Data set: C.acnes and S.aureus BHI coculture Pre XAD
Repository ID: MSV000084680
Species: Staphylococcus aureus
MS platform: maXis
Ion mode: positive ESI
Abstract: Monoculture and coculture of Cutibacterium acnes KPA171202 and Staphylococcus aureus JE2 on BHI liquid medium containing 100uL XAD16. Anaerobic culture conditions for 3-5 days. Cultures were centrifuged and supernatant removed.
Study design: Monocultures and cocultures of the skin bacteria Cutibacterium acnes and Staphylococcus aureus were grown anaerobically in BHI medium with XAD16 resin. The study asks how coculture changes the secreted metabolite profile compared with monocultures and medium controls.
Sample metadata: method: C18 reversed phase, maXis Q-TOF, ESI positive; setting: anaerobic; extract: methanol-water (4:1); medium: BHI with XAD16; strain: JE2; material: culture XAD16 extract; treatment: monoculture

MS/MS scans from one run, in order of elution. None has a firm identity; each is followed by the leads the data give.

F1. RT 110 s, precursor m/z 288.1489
125.0692 [52], 153.0667 [130] C7H9N2O2+, 153.1028 [176] C8H13N2O+, 163.0857 [186], 181.0967 [1000] C9H13N2O2+, 182.0986 [69], 201.1041 [82], 229.1000 [788] C10H17N2O2S+, 230.1045 [143], 288.1485 [152] precursor
Call: Likely formula C11H21N5O2S ([M+H]+, ion C11H22N5O2S+). Confidence 0.90.
Chance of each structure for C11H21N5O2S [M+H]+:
- CSCCC1NC(=O)C(CCCNC(=N)N)NC1=O (in silico), p=20%
- not listed, p=80%

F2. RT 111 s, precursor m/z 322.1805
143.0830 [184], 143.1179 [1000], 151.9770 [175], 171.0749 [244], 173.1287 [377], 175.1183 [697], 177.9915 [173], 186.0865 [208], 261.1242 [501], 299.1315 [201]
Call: Small ions: 173.1287 C8H17N2O2+, 143.1179 C7H15N2O+.

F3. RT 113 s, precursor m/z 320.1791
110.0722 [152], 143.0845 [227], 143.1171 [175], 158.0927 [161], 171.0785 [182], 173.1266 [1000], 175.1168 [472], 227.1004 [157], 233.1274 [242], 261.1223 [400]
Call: Unknown.

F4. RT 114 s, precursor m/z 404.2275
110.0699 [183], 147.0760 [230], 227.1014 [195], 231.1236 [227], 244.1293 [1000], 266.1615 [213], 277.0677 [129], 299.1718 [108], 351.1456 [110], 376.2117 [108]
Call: Small ions: 147.0760 C5H11N2O3+.

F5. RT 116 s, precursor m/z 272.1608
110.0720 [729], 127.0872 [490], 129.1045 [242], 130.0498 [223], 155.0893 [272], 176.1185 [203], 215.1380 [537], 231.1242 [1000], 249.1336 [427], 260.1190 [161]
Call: Likely formula C12H21N3O4 ([M+H]+, ion C12H22N3O4+).

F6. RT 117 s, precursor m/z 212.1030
110.0686 [55], 114.0955 [58], 120.0811 [67] C8H10N+, 125.0713 [1000] C6H9N2O+, 126.0773 [118], 138.1275 [80], 153.0657 [108] C7H9N2O2+, 154.0738 [122] C7H10N2O2+•, 183.1483 [59], 195.0757 [361] C9H11N2O3+
Call: Likely formula C9H13N3O3 ([M+H]+, ion C9H14N3O3+). Confidence 0.89.
Chance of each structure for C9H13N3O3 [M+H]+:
- NC(=O)CC1NC(=O)C2CCCN2C1=O (in silico), p=6%
- 2-amino-3-(4,6-dimethyl-2-oxopyrimidin-1-yl)propanoic acid, Cc1cc(C)n(CC(N)C(=O)O)c(=O)n1, p=4%
- not listed, p=90%

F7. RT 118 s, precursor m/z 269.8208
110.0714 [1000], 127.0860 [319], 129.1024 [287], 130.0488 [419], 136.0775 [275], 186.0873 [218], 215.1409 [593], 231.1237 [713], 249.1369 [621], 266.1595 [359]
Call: No annotation.

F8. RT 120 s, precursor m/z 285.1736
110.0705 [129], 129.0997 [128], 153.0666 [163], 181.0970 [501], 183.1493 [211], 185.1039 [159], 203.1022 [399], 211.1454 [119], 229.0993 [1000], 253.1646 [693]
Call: No annotation.

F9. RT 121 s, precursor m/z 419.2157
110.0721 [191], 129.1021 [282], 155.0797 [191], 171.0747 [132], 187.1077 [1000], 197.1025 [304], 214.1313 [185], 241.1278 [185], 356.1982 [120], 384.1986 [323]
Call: Unassigned.

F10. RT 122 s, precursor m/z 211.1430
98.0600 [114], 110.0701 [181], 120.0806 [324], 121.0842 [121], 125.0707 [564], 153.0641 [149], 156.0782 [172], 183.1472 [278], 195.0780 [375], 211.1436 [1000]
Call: Composition C11H19N2O2+; not identified further. This scan alone may not settle the call.

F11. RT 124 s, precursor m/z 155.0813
98.0603 [99] C5H8NO+, 99.0890 [70], 100.0982 [46], 113.0334 [31], 114.0477 [30], 127.0859 [319] C6H11N2O+, 135.0604 [32], 138.0536 [33], 139.0706 [29], 155.0805 [1000] precursor
Call: [M+H]+ of C7H10N2O2; a weak lead is Cyclo-prolylglycine, O=C1NCC(=O)N2CCCC12 or something close to it. This scan alone may not settle the call. Confidence 0.63.
Chance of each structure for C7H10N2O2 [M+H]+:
- Cyclo-prolylglycine, O=C1NCC(=O)N2CCCC12, p=63%
- 1-prop-2-enylpiperazine-2,5-dione, C=CCN1CC(=O)NCC1=O, p=16%
- 4-prop-2-enylpiperazine-2,6-dione, C=CCN1CC(=O)NC(=O)C1, p=4%
- not listed, p=17%

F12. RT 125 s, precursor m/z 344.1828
102.0555 [129] C4H8NO2+, 116.0706 [486] C5H10NO2+, 127.0866 [305] C6H11N2O+, 129.1013 [114], 155.0821 [365] C7H11N2O2+, 187.1074 [1000] C8H15N2O3+, 201.1231 [461] C9H17N2O3+, 227.1026 [535] C10H15N2O4+, 229.1204 [106] C13H15N3O+•, 244.1280 [308]
Call: Ion formula probably C15H26N3O6+. Confidence 0.87.

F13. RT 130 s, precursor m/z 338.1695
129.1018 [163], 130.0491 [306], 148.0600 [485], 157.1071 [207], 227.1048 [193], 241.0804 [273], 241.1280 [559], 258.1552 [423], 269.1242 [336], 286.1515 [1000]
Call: No annotation.

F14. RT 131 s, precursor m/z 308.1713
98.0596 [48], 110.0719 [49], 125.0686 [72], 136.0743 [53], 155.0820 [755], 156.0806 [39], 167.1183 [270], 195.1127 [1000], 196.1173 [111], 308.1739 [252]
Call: Small ions: 167.1183 C9H15N2O+, 155.0820 C7H11N2O2+. Formula candidates: C14H22N5O3+, score 0.25.

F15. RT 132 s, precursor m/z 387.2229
112.0889 [70], 147.0816 [58] C10H11O+, 173.0944 [240] C10H11N3+•, 173.1283 [179] C8H17N2O2+, 175.1160 [76], 187.1074 [1000] C8H15N2O3+, 215.1378 [69], 230.1118 [79], 259.0921 [73] C10H15N2O6+, 272.1349 [76]
Call: Ion formula probably C17H31N4O6+. Confidence 0.51.
Chance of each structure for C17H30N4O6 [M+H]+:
- CC(C)C(NC(=O)C(N)C(C)O)C(=O)N1CCCC1C(=O)N(C)CC(=O)O, p=10%
- CC(NC(=O)C1CCCN1C(=O)C(NC(=O)C(N)C(C)O)C(C)C)C(=O)O (in silico), p=4%
- not listed, p=86%
